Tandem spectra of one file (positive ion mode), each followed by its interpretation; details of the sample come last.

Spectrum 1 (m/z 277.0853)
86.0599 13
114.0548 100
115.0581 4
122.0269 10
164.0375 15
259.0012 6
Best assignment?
Likely formula C10H16N2O5S ([M+H]+, ion C10H17N2O5S+). Class: Carboxylic acids and derivatives. Collision energy 20.

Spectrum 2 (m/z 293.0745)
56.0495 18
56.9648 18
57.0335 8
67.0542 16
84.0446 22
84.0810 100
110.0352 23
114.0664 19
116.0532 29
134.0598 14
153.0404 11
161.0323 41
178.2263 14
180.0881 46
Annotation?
Tentative composition C11H14N2NaO6+. The call may need more than this one scan. Collision energy 60.

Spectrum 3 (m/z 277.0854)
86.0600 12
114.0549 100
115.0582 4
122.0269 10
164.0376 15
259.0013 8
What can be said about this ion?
Fragments: 164.0376 C5H10NO3S+, 122.0269 C3H8NO2S+, 114.0549 C5H8NO2+, 86.0600 C4H8NO+. Likely formula C10H16N2O5S ([M+H]+, ion C10H17N2O5S+). Class: Carboxylic acids and derivatives. Collision energy 20.

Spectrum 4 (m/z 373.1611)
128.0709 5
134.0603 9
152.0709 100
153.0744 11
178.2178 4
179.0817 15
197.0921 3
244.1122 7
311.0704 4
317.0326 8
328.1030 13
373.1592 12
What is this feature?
Tentative composition C16H25N2O8+. Collision energy 20.

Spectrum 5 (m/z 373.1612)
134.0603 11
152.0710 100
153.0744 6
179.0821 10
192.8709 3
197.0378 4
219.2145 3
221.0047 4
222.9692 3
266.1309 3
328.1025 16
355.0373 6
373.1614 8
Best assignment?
Tentative composition C16H25N2O8+. Collision energy 20.

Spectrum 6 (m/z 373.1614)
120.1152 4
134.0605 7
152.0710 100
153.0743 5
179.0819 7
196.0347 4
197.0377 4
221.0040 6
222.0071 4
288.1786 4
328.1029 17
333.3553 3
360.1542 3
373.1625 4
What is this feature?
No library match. Formula: undetermined. Mass differences fit C2H7N to 328.1029. By mass alone: 152.0710 C8H10NO2+. Collision energy 20.

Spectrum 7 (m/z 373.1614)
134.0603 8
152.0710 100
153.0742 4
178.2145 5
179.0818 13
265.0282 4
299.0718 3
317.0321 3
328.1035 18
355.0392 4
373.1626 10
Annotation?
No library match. Tentative formulas, best first: C16H25N2O8+ (50% of fragment height). Mass differences fit C2H7N to 328.1035. By mass alone: 152.0710 C8H10NO2+. Collision energy 20.

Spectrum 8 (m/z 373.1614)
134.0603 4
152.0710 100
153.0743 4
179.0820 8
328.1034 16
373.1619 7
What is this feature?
Tentative composition C16H25N2O8+. Collision energy 20.

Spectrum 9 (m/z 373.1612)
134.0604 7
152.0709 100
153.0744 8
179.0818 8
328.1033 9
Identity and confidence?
Peaks explained: 328.1033 C14H18NO8+, 179.0818 C9H11N2O2+, 152.0709 C8H10NO2+. Tentative composition C16H25N2O8+. Collision energy 25.

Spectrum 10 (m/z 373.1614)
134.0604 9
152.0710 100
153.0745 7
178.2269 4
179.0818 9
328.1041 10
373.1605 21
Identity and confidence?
Main product ions: 328.1041 C14H18NO8+, 179.0818 C9H11N2O2+, 152.0710 C8H10NO2+, 134.0604 C8H8NO+. Tentative composition C16H25N2O8+. Collision energy 25.

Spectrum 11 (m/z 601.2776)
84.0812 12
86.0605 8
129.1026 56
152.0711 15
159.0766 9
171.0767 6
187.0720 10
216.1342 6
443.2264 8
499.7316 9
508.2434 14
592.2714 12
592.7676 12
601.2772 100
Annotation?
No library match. Tentative formulas, best first: C32H37N6O6+ (62% of fragment height). By mass alone: 159.0766 C6H11N2O3+, 152.0711 C8H10NO2+, 129.1026 C6H13N2O+, 86.0605 C4H8NO+, 84.0812 C5H10N+. Commonly read as 84.0812 (lysine or pipecolate immonium), though other structures fit. Collision energy 25.

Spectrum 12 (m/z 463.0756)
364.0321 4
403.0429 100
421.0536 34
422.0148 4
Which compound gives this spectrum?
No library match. Tentative formulas, best first: C21H16N2NaO9+ (78% of fragment height). Collision energy 25.

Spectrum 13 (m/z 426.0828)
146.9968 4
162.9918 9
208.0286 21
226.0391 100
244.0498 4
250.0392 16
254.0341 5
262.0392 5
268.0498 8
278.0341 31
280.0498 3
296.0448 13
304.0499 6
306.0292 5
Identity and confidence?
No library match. Tentative formulas, best first: C13H22N3O9P2+ (96% of fragment height). Collision energy 40.

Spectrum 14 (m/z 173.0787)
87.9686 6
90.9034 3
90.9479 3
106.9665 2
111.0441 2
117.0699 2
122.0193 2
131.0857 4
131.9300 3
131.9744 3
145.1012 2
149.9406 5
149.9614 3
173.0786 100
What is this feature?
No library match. Formula: undetermined. Collision energy 25.

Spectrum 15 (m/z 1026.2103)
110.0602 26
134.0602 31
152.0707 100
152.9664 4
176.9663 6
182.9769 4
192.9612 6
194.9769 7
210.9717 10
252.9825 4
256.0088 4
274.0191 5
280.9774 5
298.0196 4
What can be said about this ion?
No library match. Formula: undetermined. By mass alone: 152.0707 C8H10NO2+, 110.0602 C6H8NO+. Collision energy 50.

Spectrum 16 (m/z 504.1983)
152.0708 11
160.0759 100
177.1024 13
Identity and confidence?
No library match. Tentative formulas, best first: C24H30N3O9+ (90% of fragment height). Top candidate: [M+H]+ of C24H29N3O9. If C24H30N3O9+: assigned ions: 177.1024 C10H13N2O+, 160.0759 C10H10NO+, 152.0708 C8H10NO2+. Collision energy 30.

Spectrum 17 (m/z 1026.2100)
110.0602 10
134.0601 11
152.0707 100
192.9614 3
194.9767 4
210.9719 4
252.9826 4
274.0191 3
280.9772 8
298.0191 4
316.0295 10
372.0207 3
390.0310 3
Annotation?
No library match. Formula: undetermined. By mass alone: 152.0707 C8H10NO2+, 110.0602 C6H8NO+. Collision energy 40.

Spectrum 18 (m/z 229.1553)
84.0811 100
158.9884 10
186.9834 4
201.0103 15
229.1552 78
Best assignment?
Likely formula C11H20N2O3 ([M+H]+, ion C11H21N2O3+). Class: Carboxylic acids and derivatives. A better scan would help confirm this. Collision energy 20.

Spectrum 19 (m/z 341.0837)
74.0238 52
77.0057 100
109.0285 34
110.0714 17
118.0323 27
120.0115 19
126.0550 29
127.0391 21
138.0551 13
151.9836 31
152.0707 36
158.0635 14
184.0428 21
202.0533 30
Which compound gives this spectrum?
Tentative composition C11H21N2O6S2+. Collision energy 50.

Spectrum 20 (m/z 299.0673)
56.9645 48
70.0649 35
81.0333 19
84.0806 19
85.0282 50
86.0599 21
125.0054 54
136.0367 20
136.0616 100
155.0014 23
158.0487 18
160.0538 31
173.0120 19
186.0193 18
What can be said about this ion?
Likely formula C10H16N2O5S ([M+Na]+, ion C10H16N2NaO5S+). Class: Carboxylic acids and derivatives. This ion alone may not settle the call. Collision energy 50.

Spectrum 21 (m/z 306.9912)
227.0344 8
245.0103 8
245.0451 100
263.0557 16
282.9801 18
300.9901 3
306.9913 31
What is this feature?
Tentative composition C13H7O7S+. Much of the strong signal is not assigned to this ion. Collision energy 10.

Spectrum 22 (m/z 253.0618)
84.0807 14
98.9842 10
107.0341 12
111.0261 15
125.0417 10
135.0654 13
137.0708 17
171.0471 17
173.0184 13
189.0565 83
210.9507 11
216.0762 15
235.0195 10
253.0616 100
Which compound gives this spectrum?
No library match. Formula: undetermined. Collision energy 30.

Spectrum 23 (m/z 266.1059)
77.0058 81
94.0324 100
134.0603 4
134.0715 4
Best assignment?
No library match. Tentative formulas, best first: C10H20NO5S+ (83% of fragment height). Top candidate: [M+H]+ of C10H19NO5S. Collision energy 20.

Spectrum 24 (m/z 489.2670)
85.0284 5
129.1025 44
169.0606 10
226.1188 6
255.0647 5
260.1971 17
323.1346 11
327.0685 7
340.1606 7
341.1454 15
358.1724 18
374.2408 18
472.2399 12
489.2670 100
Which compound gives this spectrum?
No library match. Formula: undetermined. Mass differences fit NH3 to 472.2399. By mass alone: 169.0606 C7H9N2O3+, 129.1025 C6H13N2O+, 85.0284 C4H5O2+. Collision energy 20.

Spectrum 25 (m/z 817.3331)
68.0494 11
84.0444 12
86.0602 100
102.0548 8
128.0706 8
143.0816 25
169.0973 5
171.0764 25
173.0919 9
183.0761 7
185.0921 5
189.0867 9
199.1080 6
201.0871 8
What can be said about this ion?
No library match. Formula: undetermined. By mass alone: 171.0764 C7H11N2O3+, 143.0816 C6H11N2O2+, 86.0602 C4H8NO+, 84.0444 C4H6NO+, 68.0494 C4H6N+. Collision energy 60.

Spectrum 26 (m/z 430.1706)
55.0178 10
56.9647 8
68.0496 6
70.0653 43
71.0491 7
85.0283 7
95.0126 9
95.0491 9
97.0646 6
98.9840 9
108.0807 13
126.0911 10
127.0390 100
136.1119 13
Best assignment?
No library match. Tentative formulas, best first: C19H28NO10+ (84% of fragment height). By mass alone: 136.1119 C9H14N+, 127.0390 C6H7O3+, 126.0911 C7H12NO+, 108.0807 C7H10N+, 70.0653 C4H8N+. Commonly read as 70.0653 (proline immonium), though other structures fit. Collision energy 80.

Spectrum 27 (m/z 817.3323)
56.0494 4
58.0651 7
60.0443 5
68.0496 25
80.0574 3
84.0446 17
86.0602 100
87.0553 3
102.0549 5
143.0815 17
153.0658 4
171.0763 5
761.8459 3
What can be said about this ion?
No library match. Formula: undetermined. By mass alone: 143.0815 C6H11N2O2+, 86.0602 C4H8NO+, 84.0446 C4H6NO+, 68.0496 C4H6N+, 58.0651 C3H8N+. Commonly read as 84.0446 (glutamate or glutamine fragment), though other structures fit. Collision energy 80.

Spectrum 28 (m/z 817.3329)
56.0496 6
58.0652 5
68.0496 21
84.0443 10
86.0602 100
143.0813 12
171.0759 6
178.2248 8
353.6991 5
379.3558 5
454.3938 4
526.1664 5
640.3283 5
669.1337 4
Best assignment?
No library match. Formula: undetermined. By mass alone: 143.0813 C6H11N2O2+, 86.0602 C4H8NO+, 84.0443 C4H6NO+, 68.0496 C4H6N+, 56.0496 C3H6N+. Collision energy 80.

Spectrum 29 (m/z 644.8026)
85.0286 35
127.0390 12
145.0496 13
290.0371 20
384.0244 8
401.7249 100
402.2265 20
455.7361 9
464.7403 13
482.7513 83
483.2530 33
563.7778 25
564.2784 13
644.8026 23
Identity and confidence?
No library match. Formula: undetermined. Mass differences fit C6H12O6 to 464.7403. By mass alone: 145.0496 C6H9O4+, 127.0390 C6H7O3+, 85.0286 C4H5O2+. Collision energy 20.

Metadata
Source given for the study: Homo sapiens
Project: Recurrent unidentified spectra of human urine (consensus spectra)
